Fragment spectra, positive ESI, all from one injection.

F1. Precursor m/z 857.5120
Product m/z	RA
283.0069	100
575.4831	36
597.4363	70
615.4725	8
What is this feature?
Tentatively the lipid PI 34:2 (C43H79O13P, [M+Na]+). This scan alone may not settle the call. (p = 0.65). Eluted at 901 s.
Peak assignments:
  575.4831: C40H63O2+
  597.4363: C34H61O8+

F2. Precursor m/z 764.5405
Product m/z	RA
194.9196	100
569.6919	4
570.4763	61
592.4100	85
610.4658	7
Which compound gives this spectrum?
Ion formula probably C40H79NO10P+. (p = 0.73). Eluted at 947 s.
Peak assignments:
  610.4658: C35H64NO7+

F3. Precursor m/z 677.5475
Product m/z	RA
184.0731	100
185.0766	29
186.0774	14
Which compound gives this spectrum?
Ion formula probably C37H76N2O6P+. What was isolated is the M+2 isotope of that ion. (p = 0.56). Eluted at 948 s.

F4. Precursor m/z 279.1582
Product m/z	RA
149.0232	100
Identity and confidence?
Ion C16H23O4+, likely [M+H]+ of C16H22O4; structure open. Class: Benzene and substituted derivatives. (p = 0.90). Eluted at 917 s.
Possible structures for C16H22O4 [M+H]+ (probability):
  Dibutyl phthalate, CCCCOC(=O)c1ccccc1C(=O)OCCCC 0.29
  Diisobutyl phthalate, CC(C)COC(=O)c1ccccc1C(=O)OCC(C)C 0.06
  Octyl hydrogen phthalate, CCCCCCCCOC(=O)c1ccccc1C(=O)O 0.06
  none of these 0.59
Peak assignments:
  149.0232: C8H5O3+

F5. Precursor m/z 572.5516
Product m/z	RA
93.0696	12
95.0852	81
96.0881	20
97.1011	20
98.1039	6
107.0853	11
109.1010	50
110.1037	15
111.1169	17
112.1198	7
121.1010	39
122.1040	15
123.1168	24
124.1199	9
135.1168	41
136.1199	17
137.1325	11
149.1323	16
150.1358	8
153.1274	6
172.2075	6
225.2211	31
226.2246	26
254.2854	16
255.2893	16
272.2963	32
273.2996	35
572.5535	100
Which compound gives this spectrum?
By mass alone: 153.1274 C10H17O+, 149.1323 C11H17+, 137.1325 C10H17+, 135.1168 C10H15+, 123.1168 C9H15+, 121.1010 C9H13+, 111.1169 C8H15+, 109.1010 C8H13+, 107.0853 C8H11+, 97.1011 C7H13+, 95.0852 C7H11+, 93.0696 C7H9+. Eluted at 948 s.

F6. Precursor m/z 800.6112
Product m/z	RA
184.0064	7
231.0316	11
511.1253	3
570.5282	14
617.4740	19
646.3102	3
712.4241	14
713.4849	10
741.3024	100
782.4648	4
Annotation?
Ion formula probably C45H87NO8P+. This scan alone may not settle the call. Much of the strong signal is not assigned to this ion. Eluted at 947 s.

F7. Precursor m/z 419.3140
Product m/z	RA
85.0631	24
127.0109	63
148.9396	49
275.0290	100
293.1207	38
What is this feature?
Ion formula probably C26H43O4+. This scan alone may not settle the call. Much of the strong signal is not assigned to this ion. Eluted at 925 s.

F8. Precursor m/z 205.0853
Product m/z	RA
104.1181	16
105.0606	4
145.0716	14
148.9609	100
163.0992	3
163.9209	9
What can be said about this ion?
Reads as inorganic or metal-containing ion. This scan alone may not settle the call. (p = 0.78). Eluted at 857 s.

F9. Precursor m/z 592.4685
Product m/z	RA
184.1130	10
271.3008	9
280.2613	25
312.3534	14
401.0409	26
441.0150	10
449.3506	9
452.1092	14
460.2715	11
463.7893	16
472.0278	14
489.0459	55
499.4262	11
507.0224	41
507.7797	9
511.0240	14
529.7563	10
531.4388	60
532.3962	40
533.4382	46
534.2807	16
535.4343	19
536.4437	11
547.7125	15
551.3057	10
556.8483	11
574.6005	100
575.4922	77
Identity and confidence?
The ion is C32H67NO6P+. This scan alone may not settle the call. Eluted at 868 s.

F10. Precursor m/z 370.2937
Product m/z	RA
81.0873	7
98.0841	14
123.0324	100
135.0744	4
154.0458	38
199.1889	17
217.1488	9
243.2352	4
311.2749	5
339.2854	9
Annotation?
Ion formula probably C21H40NO4+. This scan alone may not settle the call. Eluted at 924 s.

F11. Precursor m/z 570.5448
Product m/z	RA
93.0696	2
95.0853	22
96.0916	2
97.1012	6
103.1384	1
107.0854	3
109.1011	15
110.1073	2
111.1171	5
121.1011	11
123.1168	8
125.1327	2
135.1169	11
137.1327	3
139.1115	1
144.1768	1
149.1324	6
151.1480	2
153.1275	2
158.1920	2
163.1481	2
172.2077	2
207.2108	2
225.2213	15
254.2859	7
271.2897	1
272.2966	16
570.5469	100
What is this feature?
By mass alone: 163.1481 C12H19+, 153.1275 C10H17O+, 151.1480 C11H19+, 149.1324 C11H17+, 137.1327 C10H17+, 135.1169 C10H15+, 125.1327 C9H17+, 123.1168 C9H15+, 121.1011 C9H13+, 111.1171 C8H15+, 109.1011 C8H13+, 107.0854 C8H11+, 97.1012 C7H13+, 95.0853 C7H11+, 93.0696 C7H9+. Eluted at 950 s.

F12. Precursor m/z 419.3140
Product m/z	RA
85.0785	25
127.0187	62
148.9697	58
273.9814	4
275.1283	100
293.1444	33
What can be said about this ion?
The ion is C26H43O4+. This scan alone may not settle the call. Much of the strong signal is not assigned to this ion. Eluted at 888 s.

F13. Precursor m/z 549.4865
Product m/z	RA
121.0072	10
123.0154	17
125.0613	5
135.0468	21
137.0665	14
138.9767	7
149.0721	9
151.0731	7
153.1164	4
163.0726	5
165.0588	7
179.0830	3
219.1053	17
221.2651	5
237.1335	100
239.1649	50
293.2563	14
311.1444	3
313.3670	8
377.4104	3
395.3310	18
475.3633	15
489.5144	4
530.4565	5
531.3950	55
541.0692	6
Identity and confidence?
The ion is C35H65O4+. This scan alone may not settle the call. Much of the strong signal is not assigned to this ion. Eluted at 872 s.

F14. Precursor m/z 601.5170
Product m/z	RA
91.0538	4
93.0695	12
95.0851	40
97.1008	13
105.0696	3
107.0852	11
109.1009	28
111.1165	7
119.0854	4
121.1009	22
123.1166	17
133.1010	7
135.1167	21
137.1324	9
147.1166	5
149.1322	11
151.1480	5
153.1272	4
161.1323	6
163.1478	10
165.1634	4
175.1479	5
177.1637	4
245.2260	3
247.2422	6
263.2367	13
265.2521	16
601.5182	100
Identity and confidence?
Ion C39H69O4+, likely [M+H-H2O]+ of C39H70O5; structure open. (p = 0.84). Eluted at 919 s.
Peak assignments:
  91.0538: C7H7+
  93.0695: C7H9+
  95.0851: C7H11+
  97.1008: C7H13+
  105.0696: C8H9+
  107.0852: C8H11+
  109.1009: C8H13+
  111.1165: C8H15+
  119.0854: C9H11+
  121.1009: C9H13+
  123.1166: C9H15+
  133.1010: C10H13+
  135.1167: C10H15+
  137.1324: C10H17+
  147.1166: C11H15+
  149.1322: C11H17+
  151.1480: C11H19+
  153.1272: C10H17O+
  161.1323: C12H17+
  163.1478: C12H19+
  165.1634: C12H21+
  175.1479: C13H19+
  177.1637: C13H21+
  245.2260: C18H29+
  247.2422: C18H31+
  263.2367: C18H31O+
  265.2521: C18H33O+
  601.5182: precursor

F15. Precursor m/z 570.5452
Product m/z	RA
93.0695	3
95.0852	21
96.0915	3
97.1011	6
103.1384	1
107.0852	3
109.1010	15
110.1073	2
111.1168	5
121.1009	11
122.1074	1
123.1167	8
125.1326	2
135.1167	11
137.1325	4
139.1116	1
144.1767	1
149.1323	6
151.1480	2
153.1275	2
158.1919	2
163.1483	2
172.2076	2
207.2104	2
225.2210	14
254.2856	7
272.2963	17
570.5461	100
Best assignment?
By mass alone: 163.1483 C12H19+, 153.1275 C10H17O+, 151.1480 C11H19+, 149.1323 C11H17+, 139.1116 C9H15O+, 137.1325 C10H17+, 135.1167 C10H15+, 125.1326 C9H17+, 123.1167 C9H15+, 121.1009 C9H13+, 111.1168 C8H15+, 109.1010 C8H13+, 107.0852 C8H11+, 97.1011 C7H13+, 95.0852 C7H11+, 93.0695 C7H9+. Eluted at 918 s.

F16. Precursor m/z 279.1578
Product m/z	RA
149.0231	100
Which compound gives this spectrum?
Ion C16H23O4+, likely [M+H]+ of C16H22O4; structure open. Class: Benzene and substituted derivatives. (p = 0.77). Eluted at 951 s.
Possible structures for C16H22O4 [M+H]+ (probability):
  Dibutyl phthalate, CCCCOC(=O)c1ccccc1C(=O)OCCCC 0.27
  Octyl hydrogen phthalate, CCCCCCCCOC(=O)c1ccccc1C(=O)O 0.07
  Diisobutyl phthalate, CC(C)COC(=O)c1ccccc1C(=O)OCC(C)C 0.07
  none of these 0.59
Peak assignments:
  149.0231: C8H5O3+

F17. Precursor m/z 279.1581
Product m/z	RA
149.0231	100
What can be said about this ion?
Ion C16H23O4+, likely [M+H]+ of C16H22O4; structure open. Class: Benzene and substituted derivatives. (p = 0.77). Eluted at 861 s.
Possible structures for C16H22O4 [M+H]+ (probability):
  Dibutyl phthalate, CCCCOC(=O)c1ccccc1C(=O)OCCCC 0.27
  Diisobutyl phthalate, CC(C)COC(=O)c1ccccc1C(=O)OCC(C)C 0.08
  Octyl hydrogen phthalate, CCCCCCCCOC(=O)c1ccccc1C(=O)O 0.07
  none of these 0.58
Peak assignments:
  149.0231: C8H5O3+

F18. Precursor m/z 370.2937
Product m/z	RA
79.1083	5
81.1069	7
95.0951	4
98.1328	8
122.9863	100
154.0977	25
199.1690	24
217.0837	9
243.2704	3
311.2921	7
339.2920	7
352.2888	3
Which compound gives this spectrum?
Ion formula probably C21H40NO4+. Eluted at 889 s.

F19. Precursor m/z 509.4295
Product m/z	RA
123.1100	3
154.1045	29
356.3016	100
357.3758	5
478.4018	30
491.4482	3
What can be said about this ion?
Tentative formulas, best first: C30H57N2O4+ (score 0.12, explains 42%). Eluted at 855 s.

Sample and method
Mass spectrometer: LTQ Velos ETD
Run type: pooled QC
Method: LC-MS/MS lipidomics positive mode
Dataset: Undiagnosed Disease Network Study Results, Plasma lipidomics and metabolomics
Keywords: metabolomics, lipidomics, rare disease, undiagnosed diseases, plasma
